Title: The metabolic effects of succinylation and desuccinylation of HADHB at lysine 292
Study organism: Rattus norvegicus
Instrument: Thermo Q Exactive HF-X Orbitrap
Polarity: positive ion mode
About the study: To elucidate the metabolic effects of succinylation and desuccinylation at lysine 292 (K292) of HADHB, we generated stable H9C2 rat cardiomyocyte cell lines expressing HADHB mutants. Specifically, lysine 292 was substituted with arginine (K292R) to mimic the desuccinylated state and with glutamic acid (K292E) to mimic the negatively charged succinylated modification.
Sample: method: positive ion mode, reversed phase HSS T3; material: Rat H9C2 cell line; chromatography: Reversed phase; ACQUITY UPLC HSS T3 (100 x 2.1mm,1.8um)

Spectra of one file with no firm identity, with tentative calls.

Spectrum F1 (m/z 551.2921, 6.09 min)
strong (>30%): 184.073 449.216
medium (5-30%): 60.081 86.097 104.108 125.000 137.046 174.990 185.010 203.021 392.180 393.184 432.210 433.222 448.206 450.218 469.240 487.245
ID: Low-mass fragments fit 104.108 C5H14NO+, 86.097 C5H12N+, 60.081 C3H10N+.

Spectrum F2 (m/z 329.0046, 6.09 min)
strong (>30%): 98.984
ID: Tentative composition C9H19Cl3O4P+. Class: Organic phosphoric acids and derivatives. What was isolated is the M+2 isotope of that ion. Confidence 0.89.

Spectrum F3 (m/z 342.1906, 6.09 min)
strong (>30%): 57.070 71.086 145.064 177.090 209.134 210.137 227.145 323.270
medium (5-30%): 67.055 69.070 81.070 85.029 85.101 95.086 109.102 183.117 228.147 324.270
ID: Tentative composition C17H28NO6+. This spectrum alone may not be enough to confirm it. Confidence 0.69.
Peaks:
57.070: C4H9+
67.055: C5H7+
69.070: C5H9+
71.086: C5H11+
81.070: C6H9+
85.029: C4H5O2+
85.101: C6H13+
95.086: C7H11+
109.102: C8H13+
183.117: C14H15+
209.134: C16H17+
227.145: C16H19O+

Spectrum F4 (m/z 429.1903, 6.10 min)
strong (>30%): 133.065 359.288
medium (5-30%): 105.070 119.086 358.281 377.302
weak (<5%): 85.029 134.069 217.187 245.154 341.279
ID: Tentative composition C24H29O7+. This scan alone may not settle the call. Confidence 0.86.
Peaks:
85.029: C4H5O2+
105.070: C8H9+
119.086: C9H11+
133.065: C9H9O+
245.154: C16H21O2+

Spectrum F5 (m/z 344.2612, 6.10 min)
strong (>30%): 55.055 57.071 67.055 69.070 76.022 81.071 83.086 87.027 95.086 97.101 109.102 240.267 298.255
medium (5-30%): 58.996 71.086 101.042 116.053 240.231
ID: Low-mass fragments fit 109.102 C8H13+, 97.101 C7H13+, 95.086 C7H11+, 83.086 C6H11+, 81.071 C6H9+, 71.086 C5H11+, 69.070 C5H9+, 67.055 C5H7+, 57.071 C4H9+, 55.055 C4H7+.

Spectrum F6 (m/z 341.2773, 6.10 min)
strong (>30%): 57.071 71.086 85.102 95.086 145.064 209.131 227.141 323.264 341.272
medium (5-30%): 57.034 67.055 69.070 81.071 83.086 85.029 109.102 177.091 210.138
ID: Low-mass fragments fit 109.102 C8H13+, 95.086 C7H11+, 85.102 C6H13+, 85.029 C4H5O2+, 83.086 C6H11+, 81.071 C6H9+, 71.086 C5H11+, 69.070 C5H9+, 67.055 C5H7+, 57.071 C4H9+, 57.034 C3H5O+.

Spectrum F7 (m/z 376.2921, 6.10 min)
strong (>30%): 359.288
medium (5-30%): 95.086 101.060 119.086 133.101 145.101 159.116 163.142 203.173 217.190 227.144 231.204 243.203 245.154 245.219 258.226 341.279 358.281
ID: Low-mass fragments fit 145.101 C11H13+, 119.086 C9H11+, 95.086 C7H11+.

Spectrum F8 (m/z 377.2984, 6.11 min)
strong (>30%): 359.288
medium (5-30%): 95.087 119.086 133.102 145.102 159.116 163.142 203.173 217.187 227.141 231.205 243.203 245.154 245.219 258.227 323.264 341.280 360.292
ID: Low-mass fragments fit 145.102 C11H13+, 133.102 C10H13+, 119.086 C9H11+.

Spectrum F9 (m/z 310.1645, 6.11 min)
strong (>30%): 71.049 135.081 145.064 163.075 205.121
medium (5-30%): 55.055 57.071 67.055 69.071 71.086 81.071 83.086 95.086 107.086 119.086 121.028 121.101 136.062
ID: Likely formula C16H20O5 ([M+NH4]+, ion C16H24NO5+). Confidence 0.99.
Peaks:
55.055: C4H7+
57.071: C4H9+
67.055: C5H7+
69.071: C5H9+
71.049: C4H7O+
71.086: C5H11+
81.071: C6H9+
83.086: C6H11+
95.086: C7H11+
107.086: C8H11+
119.086: C9H11+
121.028: C7H5O2+
121.101: C9H13+
135.081: C9H11O+
163.075: C10H11O2+

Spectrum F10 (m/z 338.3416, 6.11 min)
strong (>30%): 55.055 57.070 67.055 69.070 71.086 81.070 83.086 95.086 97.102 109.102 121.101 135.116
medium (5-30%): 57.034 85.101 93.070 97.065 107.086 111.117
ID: Likely formula C22H43NO ([M+H]+, ion C22H44NO+). Class: Fatty Acyls. Confidence 0.92.
Peaks:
55.055: C4H7+
57.034: C3H5O+
57.070: C4H9+
67.055: C5H7+
69.070: C5H9+
71.086: C5H11+
81.070: C6H9+
83.086: C6H11+
85.101: C6H13+
93.070: C7H9+
95.086: C7H11+
97.065: C6H9O+
97.102: C7H13+
107.086: C8H11+
109.102: C8H13+
111.117: C8H15+
121.101: C9H13+

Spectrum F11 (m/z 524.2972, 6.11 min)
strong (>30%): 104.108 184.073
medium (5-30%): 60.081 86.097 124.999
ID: Tentatively the lipid PC 16:1;O (C24H46NO9P, [M+H]+). This scan alone may not settle the call. Confidence 0.67.
Peaks:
60.081: C3H10N+
86.097: C5H12N+
104.108: C5H14NO+
124.999: C2H6O4P+
184.073: C5H15NO4P+

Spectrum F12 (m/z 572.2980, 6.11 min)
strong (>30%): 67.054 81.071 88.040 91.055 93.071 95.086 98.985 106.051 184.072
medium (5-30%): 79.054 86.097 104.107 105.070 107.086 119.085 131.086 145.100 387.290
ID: Probably LPS 22:5, C28H46NO9P, as [M+H]+. Confidence 0.70.
Peaks:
67.054: C5H7+
79.054: C6H7+
81.071: C6H9+
86.097: C5H12N+
88.040: C3H6NO2+
91.055: C7H7+
93.071: C7H9+
95.086: C7H11+
98.985: H4O4P+
104.107: C5H14NO+
105.070: C8H9+
106.051: C3H8NO3+
107.086: C8H11+
119.085: C9H11+
131.086: C10H11+
387.290: C25H39O3+

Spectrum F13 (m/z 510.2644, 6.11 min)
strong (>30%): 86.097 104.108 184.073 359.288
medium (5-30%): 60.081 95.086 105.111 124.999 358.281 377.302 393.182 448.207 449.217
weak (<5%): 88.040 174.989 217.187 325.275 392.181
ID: Low-mass fragments fit 104.108 C5H14NO+, 95.086 C7H11+, 86.097 C5H12N+, 60.081 C3H10N+. Possible markers: 104.108 (choline).

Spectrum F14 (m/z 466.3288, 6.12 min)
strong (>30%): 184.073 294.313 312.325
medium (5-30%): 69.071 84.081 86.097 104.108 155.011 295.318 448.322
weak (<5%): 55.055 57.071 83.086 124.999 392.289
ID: The ion is C23H49NO6P+.

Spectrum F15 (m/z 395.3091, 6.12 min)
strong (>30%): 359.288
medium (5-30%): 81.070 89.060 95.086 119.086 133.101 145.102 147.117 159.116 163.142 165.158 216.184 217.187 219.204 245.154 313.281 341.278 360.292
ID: Low-mass fragments fit 147.117 C11H15+, 145.102 C11H13+, 119.086 C9H11+, 95.086 C7H11+, 89.060 C4H9O2+, 81.070 C6H9+.
